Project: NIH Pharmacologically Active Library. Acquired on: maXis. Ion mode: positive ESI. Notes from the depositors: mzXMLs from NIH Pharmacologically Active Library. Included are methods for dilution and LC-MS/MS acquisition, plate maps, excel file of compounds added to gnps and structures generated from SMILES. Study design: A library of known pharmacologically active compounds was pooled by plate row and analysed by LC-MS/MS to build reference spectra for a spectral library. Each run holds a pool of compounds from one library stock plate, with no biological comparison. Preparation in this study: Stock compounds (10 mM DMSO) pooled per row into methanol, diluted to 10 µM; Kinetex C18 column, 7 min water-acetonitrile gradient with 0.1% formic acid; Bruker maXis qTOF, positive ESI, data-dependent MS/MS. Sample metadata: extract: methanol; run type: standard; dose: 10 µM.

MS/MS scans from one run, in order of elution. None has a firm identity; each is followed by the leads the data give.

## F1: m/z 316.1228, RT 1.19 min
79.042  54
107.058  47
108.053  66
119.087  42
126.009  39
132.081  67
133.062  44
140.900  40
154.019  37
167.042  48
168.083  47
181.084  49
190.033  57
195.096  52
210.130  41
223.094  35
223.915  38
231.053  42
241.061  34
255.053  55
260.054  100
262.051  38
Best ion formula, uncertain: C17H19ClN3O+. Some main peaks are unassigned, so the spectrum may be mixed.

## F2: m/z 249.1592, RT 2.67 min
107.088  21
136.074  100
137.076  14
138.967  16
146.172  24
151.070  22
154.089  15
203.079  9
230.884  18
Composition C12H22N2NaO2+; not identified further. A better scan would help confirm this. Some main peaks are unassigned, so the spectrum may be mixed.

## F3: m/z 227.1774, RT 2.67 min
57.924  9
60.944  10
96.079  9 [C6H10N+]
98.042  11
98.904  11
113.972  6
114.059  7
114.092  100 [C6H12NO+]
115.088  11 [C5H11N2O+]
119.013  14
120.956  9
156.978  9
168.953  10
171.105  9
174.978  9
184.943  10
186.016  8
186.049  9
Composition C12H23N2O2+; not identified further. A better scan would help confirm this.

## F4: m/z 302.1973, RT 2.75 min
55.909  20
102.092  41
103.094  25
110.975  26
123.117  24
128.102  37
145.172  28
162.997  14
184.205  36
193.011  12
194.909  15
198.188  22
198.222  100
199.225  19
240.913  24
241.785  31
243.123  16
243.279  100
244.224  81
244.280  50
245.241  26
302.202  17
Composition C15H28NO5+; not identified further. A better scan would help confirm this. Some main peaks are unassigned, so the spectrum may be mixed.

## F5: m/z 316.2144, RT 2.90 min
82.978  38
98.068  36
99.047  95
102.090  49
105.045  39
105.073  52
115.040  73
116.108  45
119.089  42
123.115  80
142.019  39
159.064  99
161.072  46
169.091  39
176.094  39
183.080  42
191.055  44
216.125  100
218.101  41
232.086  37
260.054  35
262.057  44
Best ion formula, uncertain: C16H30NO5+. A better scan would help confirm this. Some main peaks are unassigned, so the spectrum may be mixed.

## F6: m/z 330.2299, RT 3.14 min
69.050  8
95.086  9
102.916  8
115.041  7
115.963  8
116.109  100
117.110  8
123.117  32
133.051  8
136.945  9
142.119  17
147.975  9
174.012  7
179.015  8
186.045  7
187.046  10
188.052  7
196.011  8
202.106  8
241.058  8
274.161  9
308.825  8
Composition C17H32NO5+; not identified further. A better scan would help confirm this. Some main peaks are unassigned, so the spectrum may be mixed.

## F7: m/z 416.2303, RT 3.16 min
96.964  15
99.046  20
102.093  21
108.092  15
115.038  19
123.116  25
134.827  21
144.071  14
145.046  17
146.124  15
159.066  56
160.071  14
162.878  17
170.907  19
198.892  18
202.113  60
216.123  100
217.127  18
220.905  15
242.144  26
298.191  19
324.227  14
Composition C20H34NO8+; not identified further. A better scan would help confirm this.

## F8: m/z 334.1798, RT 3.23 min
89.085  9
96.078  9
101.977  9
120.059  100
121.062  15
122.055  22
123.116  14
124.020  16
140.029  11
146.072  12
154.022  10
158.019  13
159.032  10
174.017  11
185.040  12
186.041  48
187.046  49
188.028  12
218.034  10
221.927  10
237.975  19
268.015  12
Composition C20H25NNaO2+; not identified further. This ion alone may not settle the call. Some main peaks are unassigned, so the spectrum may be mixed.

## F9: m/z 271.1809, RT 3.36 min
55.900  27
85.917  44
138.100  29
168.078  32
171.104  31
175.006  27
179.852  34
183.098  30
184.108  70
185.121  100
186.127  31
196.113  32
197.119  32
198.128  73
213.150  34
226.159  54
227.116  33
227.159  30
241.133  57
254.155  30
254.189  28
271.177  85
Best ion formula, uncertain: C17H23N2O+. A better scan would help confirm this.

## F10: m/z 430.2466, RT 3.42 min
77.111  4
95.085  6 [C7H11+]
99.044  18 [C5H7O2+]
102.092  15 [C5H12NO+]
111.029  5 [C2H7O5+]
115.040  29 [C5H7O3+ (*C(=O)CCC(=O)OC)]
121.100  4 [C9H13+]
123.119  12
124.042  5
126.063  5
127.048  5
148.877  5
159.065  53 [C7H11O4+ (*CCOC(=O)CCC(=O)OC)]
167.101  4
196.798  4
206.980  6
207.840  4
212.921  6
216.122  100 [C10H18NO4+]
217.124  24
228.122  6 [C11H18NO4+]
242.141  10 [C12H20NO4+]
[M+H]+ of C21H35NO8, probably COC(=O)CCC(=O)OCCN1C(C)(C)CC(OC(=O)CCC(=O)OC)CC1(C)C.
Ranked candidates for C21H35NO8 [M+H]+: 75% COC(=O)CCC(=O)OCCN1C(C)(C)CC(OC(=O)CCC(=O)OC)CC1(C)C; 25% not listed

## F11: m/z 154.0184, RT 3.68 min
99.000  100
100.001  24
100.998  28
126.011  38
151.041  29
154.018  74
Likely calcium adduct ion: CaC5H8NO2+.

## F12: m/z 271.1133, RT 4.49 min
91.054  68 [C7H7+]
91.070  19
92.055  13
97.975  12
107.068  11
109.067  17
147.051  16
147.078  12 [C5H11N2O3+]
155.017  100 [C7H7O2S+]
156.981  11
157.018  13
157.053  13
158.025  12 [C6H8NO2S+]
163.081  13
168.080  12 [C12H10N+]
172.046  17
174.109  13
184.118  15
200.135  11
202.105  11
226.074  13
264.011  13
Best ion formula, uncertain: C12H19N2O3S+.

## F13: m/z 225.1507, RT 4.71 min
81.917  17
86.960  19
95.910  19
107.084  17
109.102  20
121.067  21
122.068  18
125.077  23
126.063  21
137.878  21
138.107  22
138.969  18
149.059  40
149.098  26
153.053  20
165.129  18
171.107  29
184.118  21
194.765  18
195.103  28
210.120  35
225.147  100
Best ion formula, uncertain: C13H21O3+. A better scan would help confirm this. Some main peaks are unassigned, so the spectrum may be mixed.

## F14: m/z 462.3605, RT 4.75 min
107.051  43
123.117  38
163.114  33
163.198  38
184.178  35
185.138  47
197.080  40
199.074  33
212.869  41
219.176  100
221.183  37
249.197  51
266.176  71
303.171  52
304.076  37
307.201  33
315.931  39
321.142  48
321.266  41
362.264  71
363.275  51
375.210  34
Best ion formula, uncertain: C28H48NO4+. A better scan would help confirm this. Some main peaks are unassigned, so the spectrum may be mixed.

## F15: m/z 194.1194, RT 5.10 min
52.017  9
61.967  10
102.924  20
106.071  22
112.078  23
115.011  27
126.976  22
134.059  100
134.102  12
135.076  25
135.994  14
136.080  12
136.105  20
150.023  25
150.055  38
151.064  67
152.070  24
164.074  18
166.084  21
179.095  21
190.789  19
Ion C11H16NO2+, likely [M+H]+ of C11H15NO2; structure open.

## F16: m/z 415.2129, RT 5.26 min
89.001  8
91.059  8
103.056  7
104.064  7
105.069  8 [C8H9+]
108.061  8
115.058  8
119.086  100 [C9H11+]
120.088  13
121.086  8 [C5H13O3+]
122.971  9
126.049  9
133.101  10 [C10H13+]
135.080  25 [C9H11O+]
189.069  8 [C15H9+]
242.875  9
250.865  8
250.991  8
256.887  8
291.938  8
298.150  8
317.188  8 [C23H25O+ (CH6O5 lost)]
Best ion formula, uncertain: C24H31O6+. A better scan would help confirm this.

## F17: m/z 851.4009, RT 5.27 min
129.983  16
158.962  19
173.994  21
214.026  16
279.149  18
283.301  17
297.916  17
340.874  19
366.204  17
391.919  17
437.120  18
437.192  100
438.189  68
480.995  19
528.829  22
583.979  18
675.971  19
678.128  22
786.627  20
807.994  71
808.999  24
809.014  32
Best ion formula, uncertain: C48H60NaO12+. A better scan would help confirm this. Some main peaks are unassigned, so the spectrum may be mixed.

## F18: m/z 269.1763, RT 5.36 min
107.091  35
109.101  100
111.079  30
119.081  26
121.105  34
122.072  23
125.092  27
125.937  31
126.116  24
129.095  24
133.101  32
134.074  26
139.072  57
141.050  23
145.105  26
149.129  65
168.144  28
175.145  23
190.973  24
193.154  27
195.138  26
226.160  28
Best ion formula, uncertain: C15H25O4+. Some main peaks are unassigned, so the spectrum may be mixed.

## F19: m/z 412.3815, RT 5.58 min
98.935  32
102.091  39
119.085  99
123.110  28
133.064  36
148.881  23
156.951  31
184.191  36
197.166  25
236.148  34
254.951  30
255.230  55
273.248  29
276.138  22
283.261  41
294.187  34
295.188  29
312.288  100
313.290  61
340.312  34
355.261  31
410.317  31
Best ion formula, uncertain: C25H50NO3+. A better scan would help confirm this. Some main peaks are unassigned, so the spectrum may be mixed.

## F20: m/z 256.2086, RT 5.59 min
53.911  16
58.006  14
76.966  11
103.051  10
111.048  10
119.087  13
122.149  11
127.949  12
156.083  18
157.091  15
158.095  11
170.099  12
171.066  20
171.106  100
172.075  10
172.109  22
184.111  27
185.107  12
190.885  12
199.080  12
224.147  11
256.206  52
Best ion formula, uncertain: C18H26N+. A better scan would help confirm this. Some main peaks are unassigned, so the spectrum may be mixed.

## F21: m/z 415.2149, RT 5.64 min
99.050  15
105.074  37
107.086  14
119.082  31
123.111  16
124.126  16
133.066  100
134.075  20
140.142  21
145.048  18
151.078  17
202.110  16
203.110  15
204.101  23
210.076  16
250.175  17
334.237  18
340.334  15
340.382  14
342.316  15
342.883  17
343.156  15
Best ion formula, uncertain: C24H31O6+. A better scan would help confirm this. Some main peaks are unassigned, so the spectrum may be mixed.

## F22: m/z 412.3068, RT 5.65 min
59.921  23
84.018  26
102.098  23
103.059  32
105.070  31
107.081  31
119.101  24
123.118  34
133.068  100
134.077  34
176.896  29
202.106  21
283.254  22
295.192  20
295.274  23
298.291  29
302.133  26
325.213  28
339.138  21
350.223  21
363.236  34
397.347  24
Best ion formula, uncertain: C23H42NO5+. Some main peaks are unassigned, so the spectrum may be mixed.
